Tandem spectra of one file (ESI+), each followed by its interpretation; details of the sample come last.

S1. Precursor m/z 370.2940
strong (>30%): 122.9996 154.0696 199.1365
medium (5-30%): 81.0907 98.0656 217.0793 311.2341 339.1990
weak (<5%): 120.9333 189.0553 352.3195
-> The ion is C21H40NO4+. A better scan would help confirm this. Much of the strong signal is not assigned to this ion. Observed at 311 s.

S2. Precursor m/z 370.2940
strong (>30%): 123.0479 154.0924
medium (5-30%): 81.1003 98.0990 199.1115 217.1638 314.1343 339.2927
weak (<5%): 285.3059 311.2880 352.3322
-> Best ion formula, uncertain: C21H40NO4+. Much of the strong signal is not assigned to this ion. Observed at 277 s.

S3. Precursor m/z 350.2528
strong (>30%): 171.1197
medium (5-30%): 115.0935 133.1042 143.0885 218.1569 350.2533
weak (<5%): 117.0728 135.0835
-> Tentative formulas, best first: C18H40NOS2+ 0.10. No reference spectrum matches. Observed at 419 s.

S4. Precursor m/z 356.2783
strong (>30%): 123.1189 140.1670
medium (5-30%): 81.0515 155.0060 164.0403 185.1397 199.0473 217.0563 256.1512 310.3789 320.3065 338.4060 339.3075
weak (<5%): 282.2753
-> Best ion formula, uncertain: C20H38NO4+. Much of the strong signal is not assigned to this ion. Observed at 356 s.

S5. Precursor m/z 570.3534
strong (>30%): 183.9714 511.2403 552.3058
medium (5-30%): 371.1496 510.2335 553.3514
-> The ion is C30H53NO7P+. A better scan would help confirm this. Much of the strong signal is not assigned to this ion. Observed at 417 s.

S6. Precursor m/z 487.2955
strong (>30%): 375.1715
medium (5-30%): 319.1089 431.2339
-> Mass differences fit C4H8 to 431.2339. Tentatively CC(C)(C)c1cc2c(c(C(C)(C)C)c1)OP(=O)(O)Oc1c(cc(C(C)(C)C)cc1C(C)(C)C)C2 (C29H43O4P, [M+H]+). Likely class: Organic phosphoric acids and derivatives. Estimated probability 0.54. Observed at 358 s.
Candidates for C29H43O4P [M+H]+, with the chance of each: CC(C)(C)c1cc2c(c(C(C)(C)C)c1)OP(=O)(O)Oc1c(cc(C(C)(C)C)cc1C(C)(C)C)C2 (0.54); CC(C)(C)c1ccc2c(C(C)(C)C)c1Cc1c(C(C)(C)C)ccc(c1C(C)(C)C)OP(=O)(O)O2 (0.04); COP1(=O)Oc2c(cc(C(C)(C)C)cc2C(C)(C)C)-c2cc(C(C)(C)C)cc(C(C)(C)C)c2O1 (0.04); CC(C)(C)c1cc2c(c(C(C)(C)C)c1)Cc1c(cc(C(C)(C)C)cc1C(C)(C)C)OP(=O)(O)O2 (0.04); none of these (0.34)

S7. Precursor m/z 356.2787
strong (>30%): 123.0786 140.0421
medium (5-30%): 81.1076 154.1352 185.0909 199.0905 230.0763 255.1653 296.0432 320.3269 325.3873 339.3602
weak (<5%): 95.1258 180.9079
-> Best ion formula, uncertain: C20H38NO4+. A better scan would help confirm this. Much of the strong signal is not assigned to this ion. Observed at 328 s.

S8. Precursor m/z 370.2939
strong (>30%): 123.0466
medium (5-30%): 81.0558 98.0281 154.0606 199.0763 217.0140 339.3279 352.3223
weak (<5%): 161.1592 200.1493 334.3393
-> Best ion formula, uncertain: C21H40NO4+. Much of the strong signal is not assigned to this ion. Observed at 381 s.

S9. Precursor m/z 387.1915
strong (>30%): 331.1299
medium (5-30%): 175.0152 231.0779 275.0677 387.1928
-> Mass differences fit C4H8 to 331.1299. Tentative formulas, best first: C19H32O6P+ 0.55; C24H28NaO3+ 0.09. Top candidate: [M+H]+ of C19H31O6P. If C19H32O6P+: fragments: 331.1299 C15H24O6P+, 275.0677 C11H16O6P+, 231.0779 C10H16O4P+, 175.0152 C6H8O4P+. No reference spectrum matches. Observed at 276 s.

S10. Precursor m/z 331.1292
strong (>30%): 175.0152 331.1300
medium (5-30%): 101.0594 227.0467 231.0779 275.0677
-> Mass differences fit C4H8 to 275.0677. Best ion formula, uncertain: C15H24O6P+. Estimated probability 0.50. Observed at 273 s.
Candidates for C15H23O6P [M+H]+, with the chance of each: CCCCOP(=O)(OCC1(CO)COC1)Oc1ccccc1 (in silico) (0.15); none of these (0.85)

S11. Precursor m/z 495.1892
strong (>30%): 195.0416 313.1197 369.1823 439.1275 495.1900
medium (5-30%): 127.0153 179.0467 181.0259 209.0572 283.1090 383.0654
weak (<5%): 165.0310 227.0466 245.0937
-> Mass differences fit C4H8 to 439.1275. Tentative formulas, best first: C21H37O9P2+ 0.61. Top candidate: [M+H]+ of C21H36O9P2. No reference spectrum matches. Observed at 268 s.

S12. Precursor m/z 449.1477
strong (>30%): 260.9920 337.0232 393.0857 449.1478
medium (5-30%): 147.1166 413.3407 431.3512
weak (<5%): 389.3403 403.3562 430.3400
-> Mass differences fit C4H8 to 393.0857. By mass alone: 147.1166 C11H15+. Tentative formulas, best first: C20H25N4O6S+ 0.18; C19H31O8P2+ 0.14. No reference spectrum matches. Observed at 296 s.

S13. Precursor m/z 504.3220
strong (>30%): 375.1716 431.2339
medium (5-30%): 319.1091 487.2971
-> Mass differences fit NH3 to 487.2971. Best ion formula, uncertain: C29H47NO4P+. Estimated probability 0.59. Observed at 358 s.
Candidates for C29H43O4P [M+NH4]+, with the chance of each: CC(C)(C)c1cc2c(c(C(C)(C)C)c1)OP(=O)(O)Oc1c(cc(C(C)(C)C)cc1C(C)(C)C)C2 (0.47); none of these (0.53)

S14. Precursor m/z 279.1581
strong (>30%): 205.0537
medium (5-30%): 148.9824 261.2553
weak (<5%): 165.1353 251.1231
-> The ion is C16H23O4+. A better scan would help confirm this. Much of the strong signal is not assigned to this ion. Observed at 282 s.

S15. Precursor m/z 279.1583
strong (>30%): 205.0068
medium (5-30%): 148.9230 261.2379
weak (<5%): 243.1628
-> The ion is C16H23O4+. A better scan would help confirm this. Much of the strong signal is not assigned to this ion. Observed at 321 s.

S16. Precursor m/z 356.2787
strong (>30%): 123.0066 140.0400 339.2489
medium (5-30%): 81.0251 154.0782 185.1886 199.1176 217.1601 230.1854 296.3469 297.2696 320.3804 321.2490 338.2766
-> Best ion formula, uncertain: C20H38NO4+. A better scan would help confirm this. Observed at 286 s.

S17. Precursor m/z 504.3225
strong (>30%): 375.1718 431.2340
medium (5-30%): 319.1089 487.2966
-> Mass differences fit NH3 to 487.2966. Fragments: 431.2340 C25H36O4P+, 375.1718 C21H28O4P+. Best ion formula, uncertain: C29H47NO4P+. Estimated probability 0.59. Observed at 315 s.
Candidates for C29H43O4P [M+NH4]+, with the chance of each: CC(C)(C)c1cc2c(c(C(C)(C)C)c1)OP(=O)(O)Oc1c(cc(C(C)(C)C)cc1C(C)(C)C)C2 (0.47); none of these (0.53)

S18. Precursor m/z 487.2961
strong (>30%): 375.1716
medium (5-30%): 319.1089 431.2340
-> Mass differences fit C4H8 to 431.2340. Tentatively CC(C)(C)c1cc2c(c(C(C)(C)C)c1)OP(=O)(O)Oc1c(cc(C(C)(C)C)cc1C(C)(C)C)C2 (C29H43O4P, [M+H]+). Likely class: Organic phosphoric acids and derivatives. Estimated probability 0.54. Observed at 324 s.
Candidates for C29H43O4P [M+H]+, with the chance of each: CC(C)(C)c1cc2c(c(C(C)(C)C)c1)OP(=O)(O)Oc1c(cc(C(C)(C)C)cc1C(C)(C)C)C2 (0.54); CC(C)(C)c1ccc2c(C(C)(C)C)c1Cc1c(C(C)(C)C)ccc(c1C(C)(C)C)OP(=O)(O)O2 (0.04); COP1(=O)Oc2c(cc(C(C)(C)C)cc2C(C)(C)C)-c2cc(C(C)(C)C)cc(C(C)(C)C)c2O1 (0.04); CC(C)(C)c1cc2c(c(C(C)(C)C)c1)Cc1c(cc(C(C)(C)C)cc1C(C)(C)C)OP(=O)(O)O2 (0.04); none of these (0.34)

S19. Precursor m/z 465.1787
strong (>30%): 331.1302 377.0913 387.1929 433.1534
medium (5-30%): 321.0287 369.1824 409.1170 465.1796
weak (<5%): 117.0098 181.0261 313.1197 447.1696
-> Mass differences fit CH4O to 433.1534, C4H8 to 409.1170. Tentative formulas, best first: C20H35O8P2+ 0.51. Top candidate: [M+H]+ of C20H34O8P2. If C20H35O8P2+: main product ions: 433.1534 C19H31O7P2+, 377.0913 C15H23O7P2+. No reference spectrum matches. Observed at 265 s.

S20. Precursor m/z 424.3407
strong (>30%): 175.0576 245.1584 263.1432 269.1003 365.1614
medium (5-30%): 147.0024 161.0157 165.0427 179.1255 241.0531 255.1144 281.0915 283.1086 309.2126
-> Best ion formula, uncertain: C25H46NO4+. A better scan would help confirm this. Much of the strong signal is not assigned to this ion. Observed at 392 s.

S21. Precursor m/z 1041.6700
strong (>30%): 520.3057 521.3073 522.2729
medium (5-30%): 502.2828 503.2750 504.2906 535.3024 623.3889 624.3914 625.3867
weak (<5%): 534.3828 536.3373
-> Best ion formula, uncertain: C52H101N2O14P2+. The selected precursor is its M+2 isotope peak. Observed at 409 s.

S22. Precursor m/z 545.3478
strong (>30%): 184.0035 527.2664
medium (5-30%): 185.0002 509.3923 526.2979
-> Best ion formula, uncertain: C31H50N2O4P+. This ion alone may not settle the call. Observed at 383 s.

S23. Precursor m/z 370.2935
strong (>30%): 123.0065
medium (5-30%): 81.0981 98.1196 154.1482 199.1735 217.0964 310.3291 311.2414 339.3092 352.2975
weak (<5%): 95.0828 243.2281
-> The ion is C21H40NO4+. A better scan would help confirm this. Estimated probability 0.91. Observed at 412 s.

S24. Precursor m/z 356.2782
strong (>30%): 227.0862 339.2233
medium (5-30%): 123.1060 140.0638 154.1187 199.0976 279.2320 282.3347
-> The ion is C20H38NO4+. A better scan would help confirm this. Much of the strong signal is not assigned to this ion. Observed at 378 s.

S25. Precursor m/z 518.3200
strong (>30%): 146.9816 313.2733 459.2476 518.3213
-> Mass differences fit C3H9N to 459.2476. Assigned ions: 459.2476 C21H41NaO7P+, 313.2733 C19H37O3+, 146.9816 C2H5NaO4P+. Tentatively the lipid LPC 16:0 (C24H50NO7P, [M+Na]+). Estimated probability 0.64. Observed at 427 s.

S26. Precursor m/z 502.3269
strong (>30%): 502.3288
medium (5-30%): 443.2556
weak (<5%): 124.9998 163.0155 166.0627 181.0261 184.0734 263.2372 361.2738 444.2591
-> Mass differences fit C3H9N to 443.2556. Best ion formula, uncertain: C26H49NO6P+. Estimated probability 0.88. Observed at 408 s.

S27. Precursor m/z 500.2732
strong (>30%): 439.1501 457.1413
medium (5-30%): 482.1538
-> The ion is C23H44NNaO7P+. A better scan would help confirm this. Much of the strong signal is not assigned to this ion. Observed at 419 s.

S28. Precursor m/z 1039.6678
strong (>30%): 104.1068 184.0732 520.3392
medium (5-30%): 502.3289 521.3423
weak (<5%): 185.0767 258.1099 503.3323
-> Best ion formula, uncertain: C52H101N2O14P2+. Likely class: Glycerophospholipids. Estimated probability 0.84. Observed at 406 s.

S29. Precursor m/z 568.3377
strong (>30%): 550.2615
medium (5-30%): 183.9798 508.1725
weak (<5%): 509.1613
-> The ion is C30H51NO7P+. A better scan would help confirm this. Much of the strong signal is not assigned to this ion. Observed at 389 s.

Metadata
Species: Homo sapiens
Mass spectrometer: LTQ Velos ETD
Run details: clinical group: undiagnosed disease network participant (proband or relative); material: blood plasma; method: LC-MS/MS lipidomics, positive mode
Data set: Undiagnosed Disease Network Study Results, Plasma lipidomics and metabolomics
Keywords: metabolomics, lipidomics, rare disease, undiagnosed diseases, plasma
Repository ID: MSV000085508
